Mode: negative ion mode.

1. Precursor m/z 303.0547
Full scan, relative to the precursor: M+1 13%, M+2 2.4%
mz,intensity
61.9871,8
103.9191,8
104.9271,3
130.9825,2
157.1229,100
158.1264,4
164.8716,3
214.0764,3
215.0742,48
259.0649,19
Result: Reads as metal adduct ion. It comes off at 6.6 min. CE 30.

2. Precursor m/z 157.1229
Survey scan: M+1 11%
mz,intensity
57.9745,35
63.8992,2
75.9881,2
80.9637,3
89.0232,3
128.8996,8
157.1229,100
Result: Reads as inorganic or metal-containing ion. It comes off at 6.6 min. CE 30.

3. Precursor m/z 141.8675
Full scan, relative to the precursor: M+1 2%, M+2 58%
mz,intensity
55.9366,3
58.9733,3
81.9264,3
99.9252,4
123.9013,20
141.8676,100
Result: Reads as inorganic or metal-containing ion. It comes off at 6.6 min. CE 30.

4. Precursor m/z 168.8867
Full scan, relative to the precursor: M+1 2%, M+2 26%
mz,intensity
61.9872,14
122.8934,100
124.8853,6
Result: Reads as inorganic or metal-containing ion. It comes off at 6.6 min. CE 30.

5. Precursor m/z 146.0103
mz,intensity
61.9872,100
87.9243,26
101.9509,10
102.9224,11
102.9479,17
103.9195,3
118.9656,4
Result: Reads as inorganic or metal-containing ion. The spectrum may be mixed. It comes off at 6.6 min. CE 30.

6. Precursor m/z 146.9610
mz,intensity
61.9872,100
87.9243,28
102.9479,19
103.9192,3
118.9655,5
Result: Reads as inorganic or metal-containing ion. The spectrum may be mixed. It comes off at 6.6 min. CE 30.

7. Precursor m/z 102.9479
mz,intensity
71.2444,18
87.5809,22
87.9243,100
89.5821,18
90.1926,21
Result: Reads as inorganic or metal-containing ion. This scan alone may not settle the call. It comes off at 6.7 min. CE 30.

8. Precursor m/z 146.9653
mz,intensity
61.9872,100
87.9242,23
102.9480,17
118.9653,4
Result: Reads as inorganic or metal-containing ion. This scan alone may not settle the call. The spectrum may be mixed. It comes off at 6.7 min. CE 30.

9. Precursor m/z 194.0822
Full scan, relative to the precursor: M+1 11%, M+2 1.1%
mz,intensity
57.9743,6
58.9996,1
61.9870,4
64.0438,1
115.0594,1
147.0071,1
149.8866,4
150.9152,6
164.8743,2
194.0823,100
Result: The ion is C10H12NO3-. It comes off at 6.7 min. CE 30.

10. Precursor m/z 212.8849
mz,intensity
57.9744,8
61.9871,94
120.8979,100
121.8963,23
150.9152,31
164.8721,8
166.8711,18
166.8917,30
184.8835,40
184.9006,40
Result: Reads as inorganic or metal-containing ion. It comes off at 6.7 min. CE 30.

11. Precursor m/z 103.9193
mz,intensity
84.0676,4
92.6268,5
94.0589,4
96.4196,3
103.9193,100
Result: Reads as inorganic or metal-containing ion. This scan alone may not settle the call. It comes off at 6.7 min. CE 30.

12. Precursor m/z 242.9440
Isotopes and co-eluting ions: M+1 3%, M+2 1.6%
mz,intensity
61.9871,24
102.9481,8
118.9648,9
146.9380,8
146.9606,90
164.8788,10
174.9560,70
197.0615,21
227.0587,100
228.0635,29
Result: Reads as inorganic or metal-containing ion. It comes off at 6.7 min. CE 30.

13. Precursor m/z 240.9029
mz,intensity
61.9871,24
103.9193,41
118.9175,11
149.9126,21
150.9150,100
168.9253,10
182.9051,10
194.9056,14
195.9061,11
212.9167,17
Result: Reads as inorganic or metal-containing ion. The spectrum may be mixed. It comes off at 6.8 min. CE 30.

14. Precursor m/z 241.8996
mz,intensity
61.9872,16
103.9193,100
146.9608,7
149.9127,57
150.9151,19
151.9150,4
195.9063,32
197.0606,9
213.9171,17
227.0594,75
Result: Reads as inorganic or metal-containing ion. The spectrum may be mixed. It comes off at 6.8 min. CE 30.

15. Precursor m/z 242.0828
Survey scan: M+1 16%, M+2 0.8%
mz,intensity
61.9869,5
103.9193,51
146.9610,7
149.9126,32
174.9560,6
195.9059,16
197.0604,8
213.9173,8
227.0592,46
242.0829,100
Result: Likely formula C14H13NO3 ([M-H]-, ion C14H12NO3-). It comes off at 6.8 min. CE 30.

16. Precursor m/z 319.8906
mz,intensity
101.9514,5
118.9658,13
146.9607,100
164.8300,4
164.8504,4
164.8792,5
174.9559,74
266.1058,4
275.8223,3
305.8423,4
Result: Reads as inorganic or metal-containing ion. It comes off at 6.8 min. CE 30.

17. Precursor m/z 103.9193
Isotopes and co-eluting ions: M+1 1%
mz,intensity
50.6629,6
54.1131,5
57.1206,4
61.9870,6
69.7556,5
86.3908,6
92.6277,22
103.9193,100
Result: Reads as inorganic or metal-containing ion. This scan alone may not settle the call. It comes off at 6.9 min. CE 30.

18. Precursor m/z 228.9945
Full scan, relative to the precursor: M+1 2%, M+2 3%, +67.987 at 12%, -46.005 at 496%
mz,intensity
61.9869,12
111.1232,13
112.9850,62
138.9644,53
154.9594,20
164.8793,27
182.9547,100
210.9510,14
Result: Best ion formula, uncertain: C4H3F6O4-. Much of the strong signal is not assigned to this ion. It comes off at 6.9 min. CE 30.

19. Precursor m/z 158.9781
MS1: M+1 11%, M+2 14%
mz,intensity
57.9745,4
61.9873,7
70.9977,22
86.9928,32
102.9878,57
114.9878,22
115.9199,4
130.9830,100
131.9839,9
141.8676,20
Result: Mass differences fit CO to 130.9830, CO2 to 114.9878. It comes off at 6.9 min. CE 30.

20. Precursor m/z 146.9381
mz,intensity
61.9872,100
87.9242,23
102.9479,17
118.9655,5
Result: Reads as inorganic or metal-containing ion. The spectrum may be mixed. It comes off at 6.9 min. CE 30.

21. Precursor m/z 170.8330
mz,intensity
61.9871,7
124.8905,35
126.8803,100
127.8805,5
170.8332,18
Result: Reads as inorganic or metal-containing ion. The spectrum may be mixed. It comes off at 6.9 min. CE 30.

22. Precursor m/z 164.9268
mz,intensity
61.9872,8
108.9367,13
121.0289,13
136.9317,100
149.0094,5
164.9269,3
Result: Reads as inorganic or metal-containing ion. The spectrum may be mixed. It comes off at 7.0 min. CE 30.

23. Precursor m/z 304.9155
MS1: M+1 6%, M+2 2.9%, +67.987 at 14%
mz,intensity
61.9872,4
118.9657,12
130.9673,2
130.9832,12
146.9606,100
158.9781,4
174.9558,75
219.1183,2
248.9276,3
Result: Reads as inorganic or metal-containing ion. It comes off at 7.0 min. CE 30.

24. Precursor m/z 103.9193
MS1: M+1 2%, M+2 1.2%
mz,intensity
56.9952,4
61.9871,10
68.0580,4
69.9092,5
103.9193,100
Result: Reads as inorganic or metal-containing ion. This scan alone may not settle the call. It comes off at 7.0 min. CE 30.

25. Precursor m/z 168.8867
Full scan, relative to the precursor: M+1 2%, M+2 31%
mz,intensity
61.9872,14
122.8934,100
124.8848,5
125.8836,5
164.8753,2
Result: Reads as inorganic or metal-containing ion. It comes off at 7.0 min. CE 30.

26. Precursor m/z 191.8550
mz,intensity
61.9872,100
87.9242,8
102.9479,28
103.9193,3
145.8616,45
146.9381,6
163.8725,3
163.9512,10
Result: Reads as inorganic or metal-containing ion. The spectrum may be mixed. It comes off at 7.0 min. CE 30.

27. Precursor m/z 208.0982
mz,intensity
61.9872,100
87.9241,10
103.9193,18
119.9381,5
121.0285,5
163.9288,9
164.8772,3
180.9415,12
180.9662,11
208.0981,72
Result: Best ion formula, uncertain: C11H14NO3-. The spectrum may be mixed. It comes off at 7.1 min. CE 30.
Fragment ions: m/z 208.0981 C11H14NO3- (precursor); m/z 121.0285 C7H5O2- (C4H9NO lost)

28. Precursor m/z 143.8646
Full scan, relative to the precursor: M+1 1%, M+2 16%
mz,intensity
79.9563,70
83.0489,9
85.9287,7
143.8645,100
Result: Reads as inorganic or metal-containing ion. This scan alone may not settle the call. It comes off at 7.1 min. CE 30.

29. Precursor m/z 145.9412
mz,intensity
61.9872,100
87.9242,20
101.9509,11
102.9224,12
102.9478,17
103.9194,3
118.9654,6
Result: Reads as inorganic or metal-containing ion. The spectrum may be mixed. It comes off at 7.1 min. CE 30.

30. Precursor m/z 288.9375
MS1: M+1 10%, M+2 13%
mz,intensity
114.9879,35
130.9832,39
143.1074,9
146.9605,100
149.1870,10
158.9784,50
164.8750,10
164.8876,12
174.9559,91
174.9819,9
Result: Reads as inorganic or metal-containing ion. It comes off at 7.1 min. CE 30.

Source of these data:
Sample origin: Homo sapiens
Acquired on: Thermo Q Exactive Orbitrap
This injection: time: 24 h; strain: T24 bladder cancer cell line; method: negative mode, reversed phase; treatment: normoxia (control); material: cultured cells; sample source: T24 cells
Title: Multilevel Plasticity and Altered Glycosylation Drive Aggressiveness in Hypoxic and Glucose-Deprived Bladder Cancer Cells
